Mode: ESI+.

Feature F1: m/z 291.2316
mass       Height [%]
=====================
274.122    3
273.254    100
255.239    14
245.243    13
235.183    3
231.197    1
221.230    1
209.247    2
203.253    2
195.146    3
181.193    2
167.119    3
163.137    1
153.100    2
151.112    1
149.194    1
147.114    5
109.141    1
The ion is C19H31O2+. This scan alone may not settle the call. Some main peaks are unassigned, so the spectrum may be mixed. tR 19.5 min.

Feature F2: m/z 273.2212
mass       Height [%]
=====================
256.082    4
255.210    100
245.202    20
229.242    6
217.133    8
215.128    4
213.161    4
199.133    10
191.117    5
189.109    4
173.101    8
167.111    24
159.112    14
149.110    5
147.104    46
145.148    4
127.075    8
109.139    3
Ion formula probably C19H29O+. Some main peaks are unassigned, so the spectrum may be mixed. tR 19.5 min.

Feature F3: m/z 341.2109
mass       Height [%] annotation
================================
341.214    8          precursor
324.986    4
219.137    100        C14H19O2+ loss of C8H10O
201.127    11         C14H17O+ loss of C8H12O2
191.142    8          C13H19O+ loss of C9H10O2
179.106    4          C11H15O2+ loss of C11H14O
177.090    12         C11H13O2+ loss of C11H16O
175.111    5          C12H15O+ loss of C10H14O2
173.095    6          C12H13O+ loss of C10H16O2
163.111    35         C11H15O+ loss of C11H14O2
163.075    13         C10H11O2+ loss of C12H18O
161.096    6          C11H13O+ loss of C11H16O2
151.075    27         C9H11O2+ loss of C13H18O
149.096    14         C10H13O+ loss of C12H16O2
149.059    77         C9H9O2+ loss of C13H20O
135.080    69         C9H11O+
135.044    7          C8H7O2+
107.049    11         C7H7O+
C22H29O3+; most likely C22H28O3 as [M+H]+. No structure assigned. Confidence 0.85. tR 19.6 min.

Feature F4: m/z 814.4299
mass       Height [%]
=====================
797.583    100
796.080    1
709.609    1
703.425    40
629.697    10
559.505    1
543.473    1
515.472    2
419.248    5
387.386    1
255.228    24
Ion formula probably C51H60NO8+. This scan alone may not settle the call. Some main peaks are unassigned, so the spectrum may be mixed. tR 19.7 min.

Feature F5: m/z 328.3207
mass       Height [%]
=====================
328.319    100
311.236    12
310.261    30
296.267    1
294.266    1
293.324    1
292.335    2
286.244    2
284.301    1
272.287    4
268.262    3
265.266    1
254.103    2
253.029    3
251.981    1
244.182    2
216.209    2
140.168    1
Ion formula probably C20H42NO2+. tR 20.2 min.

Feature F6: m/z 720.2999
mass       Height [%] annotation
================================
703.272    100        C39H43O12+ loss of NH3
617.199    34         C34H33O11+ loss of C5H13NO
537.246    2
469.184    17         C26H29O8+
451.174    2
433.163    5          C26H25O6+
401.121    54         C21H21O8+
383.111    25         C21H19O7+
303.158    8          C18H23O4+
285.147    2
253.107    3
235.095    63         C13H15O4+
217.085    18         C13H13O3+
199.074    31         C13H11O2+
184.072    7
181.064    2
167.033    2
149.023    75         C8H5O3+
Ion formula probably C39H46NO12+. Confidence 0.69. tR 20.6 min.

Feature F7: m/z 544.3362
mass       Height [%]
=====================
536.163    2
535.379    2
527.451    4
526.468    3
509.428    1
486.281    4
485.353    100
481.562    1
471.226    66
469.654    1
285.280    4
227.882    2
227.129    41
The ion is C26H52NNaO7P+. This scan alone may not settle the call. Some main peaks are unassigned, so the spectrum may be mixed. tR 21.1 min.

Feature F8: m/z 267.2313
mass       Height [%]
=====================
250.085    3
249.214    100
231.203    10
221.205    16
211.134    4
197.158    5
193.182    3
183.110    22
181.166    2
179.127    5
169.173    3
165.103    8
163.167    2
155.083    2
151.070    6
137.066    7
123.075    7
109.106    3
The ion is C17H31O2+. This scan alone may not settle the call. Some main peaks are unassigned, so the spectrum may be mixed. tR 21.7 min.

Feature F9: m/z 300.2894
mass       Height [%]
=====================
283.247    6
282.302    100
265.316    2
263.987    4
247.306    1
The ion is C18H38NO2+. Some main peaks are unassigned, so the spectrum may be mixed. tR 22.0 min.

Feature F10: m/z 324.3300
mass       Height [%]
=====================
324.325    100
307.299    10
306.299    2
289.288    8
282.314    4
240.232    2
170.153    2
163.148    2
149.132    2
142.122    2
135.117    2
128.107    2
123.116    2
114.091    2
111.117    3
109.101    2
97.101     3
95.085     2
Small ions: 123.116 C9H15+, 111.117 C8H15+, 109.101 C8H13+, 97.101 C7H13+, 95.085 C7H11+. No confident formula. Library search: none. tR 22.0 min.

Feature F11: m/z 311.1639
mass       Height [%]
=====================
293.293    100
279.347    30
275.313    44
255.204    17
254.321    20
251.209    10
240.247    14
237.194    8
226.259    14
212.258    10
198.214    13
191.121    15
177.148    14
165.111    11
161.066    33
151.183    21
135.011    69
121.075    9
The ion is C20H23O3+. This scan alone may not settle the call. Some main peaks are unassigned, so the spectrum may be mixed. tR 22.4 min.

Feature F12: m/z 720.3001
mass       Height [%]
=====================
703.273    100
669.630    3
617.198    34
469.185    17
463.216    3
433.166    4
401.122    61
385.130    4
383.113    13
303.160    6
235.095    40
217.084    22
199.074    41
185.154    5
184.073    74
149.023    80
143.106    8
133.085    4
Mass differences fit NH3 to 703.273. Ranked ion formulas (unconfirmed): C39H46NO12+ (98% of fragment height). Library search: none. tR 22.6 min.

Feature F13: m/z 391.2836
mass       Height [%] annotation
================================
373.308    14
191.179    19         C14H23+
167.000    55
151.148    30         C11H19+
149.132    27         C11H17+
149.059    29         C9H9O2+
149.023    100        C8H5O3+
148.990    43
137.132    26         C10H17+
125.096    23         C8H13O+
123.117    60         C9H15+
121.101    16         C9H13+
119.085    22         C9H11+
111.117    23         C8H15+
109.101    62         C8H13+
107.085    16         C8H11+
97.101     19         C7H13+
95.085     27         C7H11+
Ion formula probably C24H39O4+. Confidence 0.57. tR 23.0 min.

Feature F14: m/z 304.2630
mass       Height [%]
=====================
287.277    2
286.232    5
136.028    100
Ion formula probably C20H34NO+. Some main peaks are unassigned, so the spectrum may be mixed. tR 23.3 min.

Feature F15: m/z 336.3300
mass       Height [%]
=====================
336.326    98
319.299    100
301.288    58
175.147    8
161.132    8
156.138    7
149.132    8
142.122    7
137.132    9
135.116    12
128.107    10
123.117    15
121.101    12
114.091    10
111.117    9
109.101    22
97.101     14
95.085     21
Small ions: 135.116 C10H15+, 123.117 C9H15+, 121.101 C9H13+, 111.117 C8H15+, 109.101 C8H13+, 97.101 C7H13+, 95.085 C7H11+. No confident formula. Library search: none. tR 25.5 min.

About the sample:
Organism or sample type: Homo sapiens
Mass spectrometer: LTQ Orbitrap Velos
Treatment: icMERS-CoV infection
Method: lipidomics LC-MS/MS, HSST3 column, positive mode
Material: primary lung fibroblasts
Time: 0 h
Study: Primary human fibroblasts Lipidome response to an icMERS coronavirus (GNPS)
